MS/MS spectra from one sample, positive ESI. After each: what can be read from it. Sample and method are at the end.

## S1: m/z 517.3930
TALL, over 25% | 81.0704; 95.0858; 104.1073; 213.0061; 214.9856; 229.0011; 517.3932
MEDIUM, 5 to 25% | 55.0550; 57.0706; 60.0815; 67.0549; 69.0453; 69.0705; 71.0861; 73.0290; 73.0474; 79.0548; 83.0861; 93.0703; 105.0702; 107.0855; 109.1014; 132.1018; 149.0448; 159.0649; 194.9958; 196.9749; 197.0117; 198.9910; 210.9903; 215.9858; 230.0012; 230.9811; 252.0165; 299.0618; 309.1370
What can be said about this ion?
By mass alone: 104.1073 C5H14NO+, 95.0858 C7H11+, 81.0704 C6H9+. Often a marker: 104.1073 (choline); isomers are possible. No confident formula. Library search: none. Retention 3.3 min.

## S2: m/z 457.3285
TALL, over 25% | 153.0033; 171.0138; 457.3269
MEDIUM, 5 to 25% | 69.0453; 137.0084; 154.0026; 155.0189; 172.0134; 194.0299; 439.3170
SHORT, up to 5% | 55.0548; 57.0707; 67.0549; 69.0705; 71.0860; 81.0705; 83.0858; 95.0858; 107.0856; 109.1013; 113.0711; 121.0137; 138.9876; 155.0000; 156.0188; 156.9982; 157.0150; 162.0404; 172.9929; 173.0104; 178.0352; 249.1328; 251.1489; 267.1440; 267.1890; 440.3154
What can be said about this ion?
By mass alone: 113.0711 C5H9N2O+, 95.0858 C7H11+, 69.0453 C3H5N2+. No confident formula. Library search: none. Retention 3.4 min.

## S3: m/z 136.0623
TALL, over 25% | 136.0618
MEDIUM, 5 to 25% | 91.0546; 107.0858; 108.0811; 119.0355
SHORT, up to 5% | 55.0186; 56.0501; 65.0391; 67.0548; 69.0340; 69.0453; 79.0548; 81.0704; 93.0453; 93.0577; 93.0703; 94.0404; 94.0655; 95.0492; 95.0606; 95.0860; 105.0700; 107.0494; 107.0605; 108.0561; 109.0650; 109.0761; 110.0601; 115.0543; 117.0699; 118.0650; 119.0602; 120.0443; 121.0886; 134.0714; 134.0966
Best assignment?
Precursor loses NH3 to 119.0355. Composition C5H6N5+; not identified further. A better scan would help confirm this. Retention 3.4 min.

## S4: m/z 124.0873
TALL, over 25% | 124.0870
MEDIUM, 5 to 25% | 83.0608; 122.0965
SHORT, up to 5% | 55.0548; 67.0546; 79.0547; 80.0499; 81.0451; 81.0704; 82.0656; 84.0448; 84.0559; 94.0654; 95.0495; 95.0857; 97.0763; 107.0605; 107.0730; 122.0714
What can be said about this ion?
Precursor loses NH3 to 107.0605. Assigned ions: 107.0605 C6H7N2+, 83.0608 C4H7N2+. Composition C6H10N3+; not identified further. Retention 3.4 min.

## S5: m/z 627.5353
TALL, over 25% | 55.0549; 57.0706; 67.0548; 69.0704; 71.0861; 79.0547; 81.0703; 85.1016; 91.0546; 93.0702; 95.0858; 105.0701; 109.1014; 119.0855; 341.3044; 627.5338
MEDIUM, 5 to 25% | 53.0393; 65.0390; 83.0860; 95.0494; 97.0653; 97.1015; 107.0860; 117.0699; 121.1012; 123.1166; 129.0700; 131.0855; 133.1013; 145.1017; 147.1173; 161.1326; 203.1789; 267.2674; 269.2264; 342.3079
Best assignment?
Fragments: 341.3044 C21H41O3+, 91.0546 C7H7+, 67.0548 C5H7+, 57.0706 C4H9+. Ion formula probably C41H71O4+. Retention 3.4 min.

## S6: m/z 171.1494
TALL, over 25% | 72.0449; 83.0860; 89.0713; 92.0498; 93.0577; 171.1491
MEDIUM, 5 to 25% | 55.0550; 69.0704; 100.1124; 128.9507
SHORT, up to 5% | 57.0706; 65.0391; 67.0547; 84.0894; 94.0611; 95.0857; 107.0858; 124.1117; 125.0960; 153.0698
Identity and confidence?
Fragment formulas: 89.0713 C3H9N2O+, 72.0449 C3H6NO+. C9H19N2O+; most likely C9H18N2O as [M+H]+. No structure assigned. Retention 3.4 min.

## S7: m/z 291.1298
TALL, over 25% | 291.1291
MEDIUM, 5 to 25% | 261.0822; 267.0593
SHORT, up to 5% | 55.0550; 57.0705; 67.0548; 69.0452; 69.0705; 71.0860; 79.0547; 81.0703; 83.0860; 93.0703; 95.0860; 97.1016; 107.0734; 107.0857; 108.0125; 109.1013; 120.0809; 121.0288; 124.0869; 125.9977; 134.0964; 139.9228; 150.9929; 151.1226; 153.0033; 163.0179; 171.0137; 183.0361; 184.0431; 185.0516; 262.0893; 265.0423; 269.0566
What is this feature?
By mass alone: 109.1013 C8H13+, 81.0703 C6H9+, 57.0705 C4H9+. No confident formula. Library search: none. Retention 3.4 min.

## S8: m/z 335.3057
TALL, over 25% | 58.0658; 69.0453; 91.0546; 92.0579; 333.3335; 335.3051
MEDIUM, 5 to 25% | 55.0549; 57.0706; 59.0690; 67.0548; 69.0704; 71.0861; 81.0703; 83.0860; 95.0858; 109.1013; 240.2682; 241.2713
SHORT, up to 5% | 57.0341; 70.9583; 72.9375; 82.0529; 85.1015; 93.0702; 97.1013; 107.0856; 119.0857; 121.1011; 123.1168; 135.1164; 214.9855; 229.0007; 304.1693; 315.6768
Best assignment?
Composition C21H39N2O+; not identified further. A better scan would help confirm this. Retention 3.4 min.

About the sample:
Acquired on: Q Exactive Plus
Run type: standard
Method: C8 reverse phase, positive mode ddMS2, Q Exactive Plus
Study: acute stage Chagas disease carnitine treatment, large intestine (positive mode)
